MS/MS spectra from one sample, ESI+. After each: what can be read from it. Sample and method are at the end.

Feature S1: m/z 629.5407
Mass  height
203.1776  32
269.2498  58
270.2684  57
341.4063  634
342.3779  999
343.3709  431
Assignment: Ion formula probably C41H71O4+. The selected precursor is its M+2 isotope peak. Elutes at 48.9 min.

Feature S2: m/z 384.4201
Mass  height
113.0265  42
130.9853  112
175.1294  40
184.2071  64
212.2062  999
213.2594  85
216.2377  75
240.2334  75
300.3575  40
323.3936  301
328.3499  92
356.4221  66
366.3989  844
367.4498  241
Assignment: Ion formula probably C25H54NO+. A better scan would help confirm this. Elutes at 46.9 min.

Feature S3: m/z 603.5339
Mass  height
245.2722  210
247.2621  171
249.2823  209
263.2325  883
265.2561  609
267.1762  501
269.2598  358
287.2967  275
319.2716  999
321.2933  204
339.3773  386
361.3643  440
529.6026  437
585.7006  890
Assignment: Composition C39H71O4+; not identified further. A better scan would help confirm this. Some main peaks are unassigned, so the spectrum may be mixed. Elutes at 49.1 min.

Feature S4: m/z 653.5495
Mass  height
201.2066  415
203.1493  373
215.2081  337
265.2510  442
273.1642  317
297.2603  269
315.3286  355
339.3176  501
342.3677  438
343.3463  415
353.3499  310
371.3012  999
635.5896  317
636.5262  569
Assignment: Composition C43H73O4+; not identified further. A better scan would help confirm this. Some main peaks are unassigned, so the spectrum may be mixed. Elutes at 48.3 min.

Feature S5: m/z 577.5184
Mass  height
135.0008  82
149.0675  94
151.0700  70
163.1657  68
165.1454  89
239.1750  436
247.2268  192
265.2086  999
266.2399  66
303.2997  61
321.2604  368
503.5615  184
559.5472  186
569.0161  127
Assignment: Composition C37H69O4+; not identified further. A better scan would help confirm this. Some main peaks are unassigned, so the spectrum may be mixed. Elutes at 47.1 min.

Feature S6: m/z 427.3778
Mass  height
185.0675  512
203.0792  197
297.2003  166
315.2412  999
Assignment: Composition C26H51O4+; not identified further. A better scan would help confirm this. Some main peaks are unassigned, so the spectrum may be mixed. Elutes at 47.3 min.

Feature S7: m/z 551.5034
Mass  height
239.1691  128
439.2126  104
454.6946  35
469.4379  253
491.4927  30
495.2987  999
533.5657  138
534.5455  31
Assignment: Composition C35H67O4+; not identified further. A better scan would help confirm this. Some main peaks are unassigned, so the spectrum may be mixed. Elutes at 46.6 min.

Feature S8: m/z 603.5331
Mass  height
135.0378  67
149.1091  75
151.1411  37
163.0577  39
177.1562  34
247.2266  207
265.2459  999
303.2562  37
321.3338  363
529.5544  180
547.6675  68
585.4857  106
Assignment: Composition C39H71O4+; not identified further. A better scan would help confirm this. Some main peaks are unassigned, so the spectrum may be mixed. Elutes at 48.0 min.

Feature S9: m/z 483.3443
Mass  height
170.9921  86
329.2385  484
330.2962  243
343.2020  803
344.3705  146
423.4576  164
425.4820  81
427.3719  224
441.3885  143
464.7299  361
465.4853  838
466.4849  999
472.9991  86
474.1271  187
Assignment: Composition C29H48NaO4+; not identified further. A better scan would help confirm this. Elutes at 47.5 min.

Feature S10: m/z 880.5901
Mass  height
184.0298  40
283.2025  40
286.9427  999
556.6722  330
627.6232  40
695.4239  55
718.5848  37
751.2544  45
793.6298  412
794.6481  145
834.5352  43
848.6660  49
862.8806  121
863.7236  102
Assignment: Ion formula probably C45H87NO13P+. Elutes at 48.2 min.

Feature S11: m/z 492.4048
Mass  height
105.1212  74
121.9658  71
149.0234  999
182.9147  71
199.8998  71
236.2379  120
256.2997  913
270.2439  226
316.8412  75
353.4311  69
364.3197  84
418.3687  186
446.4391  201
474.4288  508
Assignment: Ion formula probably C30H54NO4+. A better scan would help confirm this. Elutes at 47.5 min.
Annotated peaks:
  149.0234 C8H5O3+
  236.2379 C16H30N+
  256.2997 C17H38N+
  270.2439 C16H32NO2+
  364.3197 C23H42NO2+
  418.3687 C27H48NO2+ (C3H6O2 lost)

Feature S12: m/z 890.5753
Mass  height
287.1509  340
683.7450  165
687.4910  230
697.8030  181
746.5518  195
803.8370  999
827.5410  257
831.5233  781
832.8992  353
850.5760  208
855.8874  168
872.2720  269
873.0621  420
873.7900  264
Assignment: Ion formula probably C46H85NO13P+. This ion alone may not settle the call. Some main peaks are unassigned, so the spectrum may be mixed. Elutes at 46.6 min.

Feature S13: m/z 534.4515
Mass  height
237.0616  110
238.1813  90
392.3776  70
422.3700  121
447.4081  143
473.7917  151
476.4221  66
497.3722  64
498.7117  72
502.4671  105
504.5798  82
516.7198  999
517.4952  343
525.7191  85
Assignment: Composition C33H60NO4+; not identified further. A better scan would help confirm this. Some main peaks are unassigned, so the spectrum may be mixed. Elutes at 47.2 min.

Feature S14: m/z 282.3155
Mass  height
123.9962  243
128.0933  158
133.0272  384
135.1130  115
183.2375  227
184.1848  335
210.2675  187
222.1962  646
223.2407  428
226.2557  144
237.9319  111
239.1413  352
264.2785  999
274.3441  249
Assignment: Ion formula probably C19H40N+. A better scan would help confirm this. Some main peaks are unassigned, so the spectrum may be mixed. Elutes at 46.7 min.

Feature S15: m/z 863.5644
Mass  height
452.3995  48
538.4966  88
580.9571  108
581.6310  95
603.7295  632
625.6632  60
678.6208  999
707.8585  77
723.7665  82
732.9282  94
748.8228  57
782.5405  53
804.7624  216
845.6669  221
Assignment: Ion formula probably C45H84O13P+. This ion alone may not settle the call. Elutes at 48.4 min.

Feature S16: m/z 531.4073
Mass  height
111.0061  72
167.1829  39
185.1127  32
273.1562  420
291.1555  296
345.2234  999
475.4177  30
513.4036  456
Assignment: Ion formula probably C30H59O5S+. A better scan would help confirm this. Some main peaks are unassigned, so the spectrum may be mixed. Elutes at 48.6 min.

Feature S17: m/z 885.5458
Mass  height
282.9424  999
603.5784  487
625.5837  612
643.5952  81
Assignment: Ion formula probably C45H83NaO13P+. A better scan would help confirm this. Elutes at 48.4 min.

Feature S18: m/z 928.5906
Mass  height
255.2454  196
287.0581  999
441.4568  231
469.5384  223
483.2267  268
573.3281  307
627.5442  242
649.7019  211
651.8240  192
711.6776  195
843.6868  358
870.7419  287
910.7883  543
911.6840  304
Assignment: Ion formula probably C49H87NO13P+. Elutes at 48.1 min.

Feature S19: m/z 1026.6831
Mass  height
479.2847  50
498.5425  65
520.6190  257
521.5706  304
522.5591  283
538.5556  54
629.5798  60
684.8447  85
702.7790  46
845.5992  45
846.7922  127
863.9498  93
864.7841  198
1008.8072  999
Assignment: Ion formula probably C52H98NO18+. The selected precursor is its M+2 isotope peak. Elutes at 49.0 min.

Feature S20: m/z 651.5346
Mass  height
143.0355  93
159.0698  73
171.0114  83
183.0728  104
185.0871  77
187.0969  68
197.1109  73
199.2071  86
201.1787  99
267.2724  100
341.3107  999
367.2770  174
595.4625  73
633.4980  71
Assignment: Composition C43H71O4+; not identified further. A better scan would help confirm this. Some main peaks are unassigned, so the spectrum may be mixed. Elutes at 48.1 min.

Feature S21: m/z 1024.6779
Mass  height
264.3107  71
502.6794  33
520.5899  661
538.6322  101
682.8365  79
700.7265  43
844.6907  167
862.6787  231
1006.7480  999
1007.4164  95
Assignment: Ion formula probably C52H98NO18+. A better scan would help confirm this. Some main peaks are unassigned, so the spectrum may be mixed. Elutes at 48.8 min.

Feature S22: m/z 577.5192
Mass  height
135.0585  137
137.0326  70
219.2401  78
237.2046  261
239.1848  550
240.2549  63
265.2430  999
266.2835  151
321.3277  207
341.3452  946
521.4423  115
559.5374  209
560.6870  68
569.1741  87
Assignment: Composition C37H69O4+; not identified further. A better scan would help confirm this. Some main peaks are unassigned, so the spectrum may be mixed. Elutes at 49.4 min.

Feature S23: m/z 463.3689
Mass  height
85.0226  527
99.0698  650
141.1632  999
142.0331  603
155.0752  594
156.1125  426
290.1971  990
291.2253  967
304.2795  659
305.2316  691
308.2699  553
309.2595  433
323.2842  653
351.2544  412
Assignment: Small ions: 156.1125 C7H14N3O+, 141.1632 C10H21+. Elutes at 47.7 min.

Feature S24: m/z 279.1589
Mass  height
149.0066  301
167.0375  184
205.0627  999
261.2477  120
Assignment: Composition C16H23O4+; not identified further. A better scan would help confirm this. Some main peaks are unassigned, so the spectrum may be mixed. Elutes at 47.9 min.

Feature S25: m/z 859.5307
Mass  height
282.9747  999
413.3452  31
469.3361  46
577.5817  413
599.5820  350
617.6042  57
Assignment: Ion formula probably C43H81NaO13P+. A better scan would help confirm this. Elutes at 47.5 min.

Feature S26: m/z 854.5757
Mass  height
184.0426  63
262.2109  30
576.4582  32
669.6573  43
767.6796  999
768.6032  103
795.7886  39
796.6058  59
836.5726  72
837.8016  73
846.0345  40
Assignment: Ion formula probably C43H85NO13P+. This ion alone may not settle the call. Some main peaks are unassigned, so the spectrum may be mixed. Elutes at 47.2 min.

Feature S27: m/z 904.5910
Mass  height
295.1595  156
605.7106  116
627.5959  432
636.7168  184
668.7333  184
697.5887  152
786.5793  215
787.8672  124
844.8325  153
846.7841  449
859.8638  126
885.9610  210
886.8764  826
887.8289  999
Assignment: Ion formula probably C47H87NO13P+. Some main peaks are unassigned, so the spectrum may be mixed. Elutes at 48.8 min.

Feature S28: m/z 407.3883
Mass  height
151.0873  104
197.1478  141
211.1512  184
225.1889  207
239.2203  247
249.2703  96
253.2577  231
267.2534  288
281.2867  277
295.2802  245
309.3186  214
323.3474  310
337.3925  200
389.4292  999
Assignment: Composition C27H51O2+; not identified further. A better scan would help confirm this. Some main peaks are unassigned, so the spectrum may be mixed. Elutes at 47.5 min.

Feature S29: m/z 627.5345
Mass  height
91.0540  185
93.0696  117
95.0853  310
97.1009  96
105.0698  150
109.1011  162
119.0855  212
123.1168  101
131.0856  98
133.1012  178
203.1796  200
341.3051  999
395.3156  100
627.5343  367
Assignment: Ion formula probably C41H71O4+. Elutes at 48.8 min.
Annotated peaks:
  91.0540 C7H7+
  93.0696 C7H9+
  95.0853 C7H11+
  97.1009 C7H13+
  105.0698 C8H9+
  109.1011 C8H13+
  119.0855 C9H11+
  123.1168 C9H15+
  131.0856 C10H11+
  133.1012 C10H13+
  203.1796 C15H23+
  341.3051 C21H41O3+
  395.3156 C24H43O4+
  627.5343 C41H71O4+ precursor

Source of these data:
Source: Homo sapiens
Mass spectrometer: LTQ Orbitrap Velos
Time: 12 h
Treatment: mock infection (no virus)
Material: primary lung fibroblasts
Method: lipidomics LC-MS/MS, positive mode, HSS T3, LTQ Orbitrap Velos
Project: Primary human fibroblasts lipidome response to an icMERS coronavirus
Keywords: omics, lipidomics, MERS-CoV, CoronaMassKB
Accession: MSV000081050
